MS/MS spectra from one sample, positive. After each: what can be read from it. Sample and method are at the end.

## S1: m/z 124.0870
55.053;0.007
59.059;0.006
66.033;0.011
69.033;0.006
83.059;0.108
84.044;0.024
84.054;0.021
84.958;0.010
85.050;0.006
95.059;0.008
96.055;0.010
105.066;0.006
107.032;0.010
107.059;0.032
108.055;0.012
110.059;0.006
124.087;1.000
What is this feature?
Composition C6H10N3+; not identified further. Likely class: Diazines. A better scan would help confirm this. tR 7 s.
Assigned peaks: 66.033 C4H4N+ (C2H6N2 lost); 83.059 C4H7N2+ (C2H3N lost); 96.055 C4H6N3+ (C2H4 lost); 107.059 C6H7N2+ (NH3 lost); 108.055 C5H6N3+ (CH4 lost); 124.087 C6H10N3+ (precursor)

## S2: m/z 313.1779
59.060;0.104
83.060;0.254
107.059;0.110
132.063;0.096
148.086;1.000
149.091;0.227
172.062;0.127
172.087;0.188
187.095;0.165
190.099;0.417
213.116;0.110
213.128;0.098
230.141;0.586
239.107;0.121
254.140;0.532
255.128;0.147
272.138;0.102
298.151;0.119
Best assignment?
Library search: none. No formula scored well. Small ions: 148.086 C8H10N3+, 83.060 C4H7N2+, 59.060 C2H7N2+. tR 21 s.

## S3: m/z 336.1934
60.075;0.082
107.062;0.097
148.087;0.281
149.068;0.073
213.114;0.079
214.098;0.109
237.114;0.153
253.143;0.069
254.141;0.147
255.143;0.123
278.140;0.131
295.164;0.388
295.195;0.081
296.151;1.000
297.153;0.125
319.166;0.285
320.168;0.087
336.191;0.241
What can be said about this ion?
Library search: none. No formula scored well. Precursor loses NH3 to 319.166. Small ions: 148.087 C8H10N3+. tR 25 s.

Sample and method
Species: Mus musculus
Material: gastric corpus isolated glands
Method: lipidomics CSH positive MS/MS
Title: Metabolomics Workbench ST000354 - GNPS - Metabolite comparison of mouse gastric tissue and glands
Repository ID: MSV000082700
